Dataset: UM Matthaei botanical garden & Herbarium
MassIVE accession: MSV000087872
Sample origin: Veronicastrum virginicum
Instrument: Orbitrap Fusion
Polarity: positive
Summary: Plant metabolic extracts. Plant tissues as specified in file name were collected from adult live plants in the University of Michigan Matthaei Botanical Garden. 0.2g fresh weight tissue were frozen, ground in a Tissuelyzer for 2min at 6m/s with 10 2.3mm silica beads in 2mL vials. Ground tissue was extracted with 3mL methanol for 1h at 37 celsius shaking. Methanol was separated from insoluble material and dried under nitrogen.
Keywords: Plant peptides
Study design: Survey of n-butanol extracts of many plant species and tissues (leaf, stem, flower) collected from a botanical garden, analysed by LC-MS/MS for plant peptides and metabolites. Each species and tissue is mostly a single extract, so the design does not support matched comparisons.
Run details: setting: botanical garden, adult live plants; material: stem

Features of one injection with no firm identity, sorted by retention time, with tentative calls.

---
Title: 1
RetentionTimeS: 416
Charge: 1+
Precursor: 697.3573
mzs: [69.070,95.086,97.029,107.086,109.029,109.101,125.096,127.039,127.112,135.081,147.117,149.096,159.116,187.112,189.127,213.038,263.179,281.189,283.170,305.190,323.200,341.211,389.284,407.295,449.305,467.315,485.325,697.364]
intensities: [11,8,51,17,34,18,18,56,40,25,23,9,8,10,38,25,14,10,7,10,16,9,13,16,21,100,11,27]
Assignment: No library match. Formula candidates: C39H53O11+ 0.72. The first would be C39H52O11 as [M+H]+. Assuming C39H53O11+: fragment formulas: 485.325 C30H45O5+, 467.315 C30H43O4+, 449.305 C30H41O3+, 407.295 C28H39O2+, 389.284 C28H37O+, 341.211 C22H29O3+, 323.200 C22H27O2+, 305.190 C22H25O+, 283.170 C19H23O2+, 281.189 C20H25O+, 263.179 C20H23+, 189.127 C13H17O+, 187.112 C13H15O+, 159.116 C12H15+, 149.096 C10H13O+, 147.117 C11H15+, 135.081 C9H11O+, 127.112 C8H15O+, 127.039 C6H7O3+, 125.096 C8H13O+, 109.101 C8H13+, 109.029 C6H5O2+, 107.086 C8H11+, 97.029 C5H5O2+, 95.086 C7H11+, 69.070 C5H9+.

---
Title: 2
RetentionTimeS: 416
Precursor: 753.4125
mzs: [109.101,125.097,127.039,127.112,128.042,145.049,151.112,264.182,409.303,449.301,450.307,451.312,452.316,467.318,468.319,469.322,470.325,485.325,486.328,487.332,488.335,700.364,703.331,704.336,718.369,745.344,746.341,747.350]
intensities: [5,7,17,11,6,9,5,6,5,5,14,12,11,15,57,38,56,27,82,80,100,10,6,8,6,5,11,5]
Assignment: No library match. Formula candidates: C33H61N4O15+ 0.09. Small ions: 127.039 C6H7O3+, 125.097 C8H13O+, 109.101 C8H13+.

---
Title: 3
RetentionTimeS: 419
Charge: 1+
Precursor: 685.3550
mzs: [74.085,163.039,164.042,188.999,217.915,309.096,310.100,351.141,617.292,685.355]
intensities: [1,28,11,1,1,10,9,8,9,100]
label: [null,"C9H7O3+",null,null,null,null,"C22H14O2+•","C16H24NaO7+","C31H46NaO11+ (loss of C5H8)","precursor"]
Assignment: Likely formula C36H54O11 ([M+Na]+, ion C36H54NaO11+). Class: Steroids and steroid derivatives.

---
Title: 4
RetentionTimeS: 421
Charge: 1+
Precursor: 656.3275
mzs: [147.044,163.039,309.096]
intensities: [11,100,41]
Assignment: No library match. Formula candidates: C32H50NO13+ 0.52. The first would be C32H46O13 as [M+NH4]+. Assuming C32H50NO13+: fragments: 309.096 C15H17O7+, 163.039 C9H7O3+, 147.044 C9H7O2+.

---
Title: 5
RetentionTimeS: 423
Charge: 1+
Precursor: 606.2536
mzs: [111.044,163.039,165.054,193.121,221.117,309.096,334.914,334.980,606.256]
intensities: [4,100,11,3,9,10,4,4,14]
label: [null,"C9H7O3+",null,null,"C13H17O3+","C15H17O7+",null,null,"precursor"]
Assignment: Likely formula C30H36O12 ([M+NH4]+, ion C30H40NO12+).

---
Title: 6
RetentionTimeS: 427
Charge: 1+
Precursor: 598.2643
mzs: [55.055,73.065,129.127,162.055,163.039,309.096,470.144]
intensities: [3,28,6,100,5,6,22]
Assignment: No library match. Formula candidates: C32H40NO10+ 0.54. Assuming C32H40NO10+: fragment formulas: 470.144 C24H24NO9+, 309.096 C15H17O7+, 163.039 C9H7O3+, 162.055 C9H8NO2+, 129.127 C8H17O+, 73.065 C4H9O+.

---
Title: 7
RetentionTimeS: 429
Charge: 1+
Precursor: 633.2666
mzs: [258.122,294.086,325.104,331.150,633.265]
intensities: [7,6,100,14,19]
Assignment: Tentative composition C27H47NaO13P+. Another ion of the same compound would help confirm this.

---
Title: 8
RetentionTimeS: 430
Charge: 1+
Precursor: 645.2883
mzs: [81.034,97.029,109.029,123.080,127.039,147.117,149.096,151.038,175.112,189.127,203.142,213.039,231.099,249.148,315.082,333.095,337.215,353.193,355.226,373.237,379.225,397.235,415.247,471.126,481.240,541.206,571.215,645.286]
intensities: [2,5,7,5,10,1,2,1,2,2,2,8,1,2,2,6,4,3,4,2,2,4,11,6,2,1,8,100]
label: ["C5H5O+","C5H5O2+","C6H5O2+","C8H11O+","C6H7O3+","C11H15+","C10H13O+","C8H7O3+","C12H15O+","C13H17O+","C14H19O+","C9H9O6+","C12H16NaO3+",null,null,"C15H18NaO7+",null,"C17H30NaO6+",null,null,null,"C23H34NaO4+",null,"C22H24NaO10+ (loss of C10H22O2)","C23H38NaO9+ (loss of C9H8O3)",null,"C28H36NaO11+ (loss of C4H10O)","precursor"]
Assignment: Tentative composition C32H46NaO12+. Another ion of the same compound would help confirm this.
